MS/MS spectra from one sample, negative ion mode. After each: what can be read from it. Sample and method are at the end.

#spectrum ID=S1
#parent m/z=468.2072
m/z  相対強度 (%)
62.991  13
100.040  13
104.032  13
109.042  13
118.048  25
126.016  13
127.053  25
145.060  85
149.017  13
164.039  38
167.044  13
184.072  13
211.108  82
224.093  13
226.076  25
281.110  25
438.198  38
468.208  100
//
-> Neutral losses: CH2O to 438.198. Low-mass fragments fit 145.060 C5H9N2O3-, 100.040 C4H6NO2-. Retention time: 365 s.

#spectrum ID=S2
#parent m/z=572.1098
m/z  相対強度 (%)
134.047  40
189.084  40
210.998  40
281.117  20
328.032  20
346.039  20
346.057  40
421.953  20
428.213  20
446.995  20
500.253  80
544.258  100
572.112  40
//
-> Tentative composition C19H23N7O12P-. This scan alone may not settle the call. (p = 0.71). Retention time: 365 s.
Ranked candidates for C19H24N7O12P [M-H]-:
- Nc1ncnc2c1ncn2C1OC(CO)C(OP(=O)(O)OCC2OC(n3ccc(=O)[nH]c3=O)C(O)C2O)C1O: 27%
- Uridylyladenosine, Nc1ncnc2c1ncn2C1OC(COP(=O)(O)OC2C(CO)OC(n3ccc(=O)[nH]c3=O)C2O)C(O)C1O: 6%
- Nc1ncnc2c1ncn2C1OC(CO)C(O)C1OP(=O)(O)OCC1OC(n2ccc(=O)[nH]c2=O)C(O)C1O: 6%
- none of these: 61%

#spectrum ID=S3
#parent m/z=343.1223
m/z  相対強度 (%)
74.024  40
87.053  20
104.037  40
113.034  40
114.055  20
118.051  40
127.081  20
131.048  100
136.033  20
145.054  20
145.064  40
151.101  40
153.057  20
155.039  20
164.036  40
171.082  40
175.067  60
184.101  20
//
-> Low-mass fragments fit 118.051 C4H8NO3-, 74.024 C2H4NO2-. Commonly read as 74.024 (glycinate), though other structures fit. Retention time: 366 s.

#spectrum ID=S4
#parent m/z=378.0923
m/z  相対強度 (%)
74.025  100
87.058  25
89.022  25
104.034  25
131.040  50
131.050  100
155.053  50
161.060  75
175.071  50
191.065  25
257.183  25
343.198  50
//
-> Low-mass fragments fit 104.034 C3H6NO3-, 74.025 C2H4NO2-. Commonly read as 74.025 (glycinate), though other structures fit. The spectrum may be mixed. Retention time: 366 s.

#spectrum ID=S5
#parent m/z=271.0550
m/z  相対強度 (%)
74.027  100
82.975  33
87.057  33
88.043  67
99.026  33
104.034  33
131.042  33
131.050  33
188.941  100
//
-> Tentative composition C8H10F3N2O5-. This ion alone may not settle the call. (p = 0.62) The spectrum may be mixed. Retention time: 368 s.

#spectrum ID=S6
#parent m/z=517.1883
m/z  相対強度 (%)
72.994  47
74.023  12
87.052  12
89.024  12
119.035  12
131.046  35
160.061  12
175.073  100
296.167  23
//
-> Low-mass fragments fit 89.024 C3H5O3-, 72.994 C2HO3-. The spectrum may be mixed. Retention time: 368 s.

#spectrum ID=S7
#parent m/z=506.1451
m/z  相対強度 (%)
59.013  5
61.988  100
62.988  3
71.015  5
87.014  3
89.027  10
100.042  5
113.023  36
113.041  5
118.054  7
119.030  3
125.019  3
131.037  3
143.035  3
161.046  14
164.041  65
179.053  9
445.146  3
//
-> Low-mass fragments fit 71.015 C3H3O2-, 59.013 C2H3O2-. Retention time: 370 s.

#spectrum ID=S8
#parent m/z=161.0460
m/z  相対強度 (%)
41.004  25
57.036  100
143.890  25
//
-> Tentatively Meglutol, CC(O)(CC(=O)O)CC(=O)O (C6H10O5, [M-H]-). Some main peaks are unassigned, so the spectrum may be mixed. Retention time: 371 s.

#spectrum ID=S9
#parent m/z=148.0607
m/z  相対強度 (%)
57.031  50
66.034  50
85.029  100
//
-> Tentative composition C5H10NO4-. (p = 0.52). Retention time: 372 s.

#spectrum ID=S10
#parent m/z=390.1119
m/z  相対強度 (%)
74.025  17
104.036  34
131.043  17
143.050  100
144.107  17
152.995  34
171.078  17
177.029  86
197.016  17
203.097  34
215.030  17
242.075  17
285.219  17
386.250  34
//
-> Tentative composition C14H20N3O10-. This ion alone may not settle the call. (p = 0.61). Retention time: 372 s.

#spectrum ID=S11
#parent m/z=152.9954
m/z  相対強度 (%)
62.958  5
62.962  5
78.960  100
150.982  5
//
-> Tentative composition C3H6O5P-. This scan alone may not settle the call. (p = 0.89). Retention time: 372 s.

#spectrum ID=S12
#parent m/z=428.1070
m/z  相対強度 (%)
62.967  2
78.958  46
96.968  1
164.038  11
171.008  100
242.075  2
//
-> Tentative formulas, best first: C13H23N3O11P- (score 0.22, explains 94%). Retention time: 373 s.

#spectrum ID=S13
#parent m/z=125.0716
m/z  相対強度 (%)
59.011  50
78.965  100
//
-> Tentative composition C6H9N2O-. Possibly formed in the source. Some main peaks are unassigned, so the spectrum may be mixed. Retention time: 374 s.

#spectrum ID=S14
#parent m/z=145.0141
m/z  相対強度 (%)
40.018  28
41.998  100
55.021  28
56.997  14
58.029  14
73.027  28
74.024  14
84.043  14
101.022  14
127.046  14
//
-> Likely formula C5H6O5 ([M-H]-, ion C5H5O5-). Some main peaks are unassigned, so the spectrum may be mixed. The spectrum may be mixed. Retention time: 375 s.

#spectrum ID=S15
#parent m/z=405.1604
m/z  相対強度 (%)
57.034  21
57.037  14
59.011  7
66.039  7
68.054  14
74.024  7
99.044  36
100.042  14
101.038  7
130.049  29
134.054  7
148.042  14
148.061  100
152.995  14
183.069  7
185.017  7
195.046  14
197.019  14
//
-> Low-mass fragments fit 74.024 C2H4NO2-, 57.034 C3H5O-. Retention time: 375 s.

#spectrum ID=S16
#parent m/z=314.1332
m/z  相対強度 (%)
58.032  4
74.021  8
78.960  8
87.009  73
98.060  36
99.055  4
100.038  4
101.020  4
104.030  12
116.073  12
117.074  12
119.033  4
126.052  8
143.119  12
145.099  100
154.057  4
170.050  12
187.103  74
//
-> Low-mass fragments fit 116.073 C5H10NO2-, 87.009 C3H3O3-. Retention time: 375 s.

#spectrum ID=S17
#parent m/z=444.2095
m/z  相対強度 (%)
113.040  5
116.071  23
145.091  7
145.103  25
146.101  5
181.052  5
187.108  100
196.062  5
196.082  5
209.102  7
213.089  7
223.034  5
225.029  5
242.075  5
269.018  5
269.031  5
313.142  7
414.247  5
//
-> Low-mass fragments fit 145.103 C11H13-, 116.071 C5H10NO2-. Retention time: 375 s.

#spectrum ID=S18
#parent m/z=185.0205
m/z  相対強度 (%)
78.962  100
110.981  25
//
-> Reads as inorganic or metal-containing ion. (p = 0.80). Retention time: 376 s.

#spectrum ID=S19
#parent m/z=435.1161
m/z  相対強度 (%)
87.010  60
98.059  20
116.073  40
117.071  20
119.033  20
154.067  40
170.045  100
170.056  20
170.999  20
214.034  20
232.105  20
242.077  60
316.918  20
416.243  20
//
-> Tentative formulas, best first: C19H23N4O4S2- (score 0.13, explains 89%). Low-mass fragments fit 170.056 C6H8N3O3-, 117.071 C9H9-, 116.073 C5H10NO2-, 87.010 C3H3O3-. Retention time: 376 s.

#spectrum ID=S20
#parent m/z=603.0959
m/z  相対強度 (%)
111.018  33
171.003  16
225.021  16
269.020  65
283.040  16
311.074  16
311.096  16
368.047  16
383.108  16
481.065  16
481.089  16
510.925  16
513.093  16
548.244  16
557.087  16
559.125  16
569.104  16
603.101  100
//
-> Tentative formulas, best first: C23H27N2O13S2- (score 0.11, explains 85%). Neutral losses: CH2O2 to 557.087. Low-mass fragments fit 111.018 C4H3N2O2-. Retention time: 377 s.

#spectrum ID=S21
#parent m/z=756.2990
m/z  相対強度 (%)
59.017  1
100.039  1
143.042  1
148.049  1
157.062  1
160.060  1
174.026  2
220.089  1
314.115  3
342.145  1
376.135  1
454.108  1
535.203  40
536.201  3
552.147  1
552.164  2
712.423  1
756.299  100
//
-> Tentative formulas, best first: C42H46NO12- (score 0.16, explains 78%). Retention time: 380 s.

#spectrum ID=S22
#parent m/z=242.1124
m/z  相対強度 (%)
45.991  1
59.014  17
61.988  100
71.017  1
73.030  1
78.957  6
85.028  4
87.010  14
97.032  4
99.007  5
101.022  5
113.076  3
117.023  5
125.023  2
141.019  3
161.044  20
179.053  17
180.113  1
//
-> Low-mass fragments fit 87.010 C3H3O3-, 59.014 C2H3O2-. Retention time: 380 s.

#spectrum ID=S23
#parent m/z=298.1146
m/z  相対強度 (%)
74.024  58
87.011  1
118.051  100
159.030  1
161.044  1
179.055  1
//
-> Ion formula C10H20NO9-; adduct and structure open. This scan alone may not settle the call. (p = 0.97). Retention time: 380 s.
Ranked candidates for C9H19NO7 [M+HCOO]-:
- CC(O)C(N)C(=O)OCC(O)C(O)C(O)CO (in silico): 14%
- none of these: 86%

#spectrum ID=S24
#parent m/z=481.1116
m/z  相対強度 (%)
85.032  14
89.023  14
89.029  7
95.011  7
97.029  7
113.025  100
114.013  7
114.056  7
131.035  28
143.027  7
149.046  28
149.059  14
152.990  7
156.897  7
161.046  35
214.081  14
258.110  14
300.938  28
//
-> Low-mass fragments fit 114.056 C5H8NO2-, 113.025 C5H5O3-. Commonly read as 113.025 (hexuronic acid or hexose fragment), though other structures fit. Retention time: 380 s.

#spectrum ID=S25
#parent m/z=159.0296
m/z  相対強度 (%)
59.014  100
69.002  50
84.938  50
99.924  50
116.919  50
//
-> Likely formula C6H8O5 ([M-H]-, ion C6H7O5-). Some main peaks are unassigned, so the spectrum may be mixed. Retention time: 381 s.

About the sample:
Species: Homo sapiens
MS platform: ABI Sciex 6600 TripleTOF
Preparation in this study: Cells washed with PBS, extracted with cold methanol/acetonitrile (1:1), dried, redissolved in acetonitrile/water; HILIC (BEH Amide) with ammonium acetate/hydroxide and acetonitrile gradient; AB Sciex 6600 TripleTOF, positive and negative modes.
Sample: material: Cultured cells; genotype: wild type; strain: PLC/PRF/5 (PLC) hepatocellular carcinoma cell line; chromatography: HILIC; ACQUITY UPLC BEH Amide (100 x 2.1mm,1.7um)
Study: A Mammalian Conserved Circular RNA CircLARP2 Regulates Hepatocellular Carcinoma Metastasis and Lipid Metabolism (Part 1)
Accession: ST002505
